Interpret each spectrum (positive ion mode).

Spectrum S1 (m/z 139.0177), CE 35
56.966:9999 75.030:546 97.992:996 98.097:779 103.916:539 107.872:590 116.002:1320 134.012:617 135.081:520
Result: Reads as calcium adduct ion (CaC4H7N2O+). This scan alone may not settle the call. Confidence 0.91. Retention 678 s.

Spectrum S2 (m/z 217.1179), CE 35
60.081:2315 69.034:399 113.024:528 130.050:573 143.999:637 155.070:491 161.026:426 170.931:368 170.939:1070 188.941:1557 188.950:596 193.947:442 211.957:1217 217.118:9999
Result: Ion formula probably C9H17N2O4+. Another ion of the same compound would help confirm this. The spectrum may be mixed. Retention 681 s.

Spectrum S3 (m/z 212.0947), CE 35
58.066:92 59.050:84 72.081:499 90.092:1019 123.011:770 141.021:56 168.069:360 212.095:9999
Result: The ion is C7H18NO4S+. Class: Organic sulfonic acids and derivatives. Confidence 1.00. Retention 681 s.
Assigned peaks: 58.066 C3H8N+ (C4H10O4S lost); 59.050 C3H7O+ (C4H11NO3S lost); 72.081 C4H10N+ (C3H8O4S lost); 90.092 C4H12NO+ (C3H6O3S lost); 123.011 C3H7O3S+ (C4H11NO lost); 141.021 C3H9O4S+ (C4H9N lost); 168.069 C5H14NO3S+ (C2H4O lost); 212.095 precursor
Candidates for C7H17NO4S [M+H]+, with the chance of each: C[N+](C)(CCO)CCCS(=O)(=O)[O-]: 0.30; other: 0.70

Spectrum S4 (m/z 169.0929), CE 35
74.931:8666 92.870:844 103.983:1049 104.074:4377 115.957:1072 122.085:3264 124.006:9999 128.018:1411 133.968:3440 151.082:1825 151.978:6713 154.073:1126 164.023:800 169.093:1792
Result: Unknown. The spectrum may be mixed. Retention 682 s.

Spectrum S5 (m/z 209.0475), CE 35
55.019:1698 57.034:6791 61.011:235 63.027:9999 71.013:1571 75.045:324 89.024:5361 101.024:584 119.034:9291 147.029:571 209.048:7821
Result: Ion formula probably C7H13O5S+. Confidence 0.85. Retention 682 s.
Assigned peaks: 55.019 C3H3O+ (C4H10O4S lost); 57.034 C3H5O+ (C4H8O4S lost); 63.027 C2H7S+ (C5H6O5 lost); 71.013 C3H3O2+ (C4H10O3S lost); 89.024 C3H5O3+ (C4H8O2S lost); 101.024 C4H5O3+ (C3H8O2S lost); 119.034 C4H7O4+ (C3H6OS lost); 147.029 C5H7O5+ (C2H6S lost); 209.048 precursor
Candidates for C7H13O5S [M]+, with the chance of each: C[S+](C)CC(C(=O)O)C(O)C(=O)O (in silico): 0.09; C[S+](C)CC(O)C(O)C(=O)C(=O)O (in silico): 0.07; other: 0.84

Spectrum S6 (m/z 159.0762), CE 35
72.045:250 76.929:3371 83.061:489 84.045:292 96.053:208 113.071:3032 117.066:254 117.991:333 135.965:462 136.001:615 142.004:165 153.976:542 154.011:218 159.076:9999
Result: [M+H]+ of C6H10N2O3, probably 5-hydroxyectoine, CC1=NC(C(=O)O)C(O)CN1. Retention 682 s.

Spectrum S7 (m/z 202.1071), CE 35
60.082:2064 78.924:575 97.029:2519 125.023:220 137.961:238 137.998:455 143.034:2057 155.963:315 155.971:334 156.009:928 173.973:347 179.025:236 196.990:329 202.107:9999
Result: Ion formula probably C9H16NO4+. Another ion of the same compound would help confirm this. Confidence 0.86. Retention 683 s.
Assigned peaks: 60.082 C3H10N+ (C6H6O4 lost); 97.029 C5H5O2+ (C4H11NO2 lost); 125.023 C6H5O3+ (C3H11NO lost); 143.034 C6H7O4+ (C3H9N lost); 202.107 precursor

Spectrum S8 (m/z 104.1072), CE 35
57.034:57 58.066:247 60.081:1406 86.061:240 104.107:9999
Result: Ion formula probably C5H14NO+. Class: Organonitrogen compounds. Possibly formed in the source. Confidence 0.89. Retention 683 s.
Assigned peaks: 57.034 C3H5O+ (C2H9N lost); 58.066 C3H8N+ (C2H6O lost); 60.081 C3H10N+ (C2H4O lost); 104.107 precursor

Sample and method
Mass spectrometer: Q Exactive
Material: marine particulate matter on filter
Latitude and longitude as deposited: 48.15 N, 123.01 W
Dose: 90 nM
Setting: Puget Sound seawater, 8 m depth, summer
Time: 48 hours
Method: HILIC positive mode DDA
Treatment: 13C7,15N-labelled homarine
Dataset: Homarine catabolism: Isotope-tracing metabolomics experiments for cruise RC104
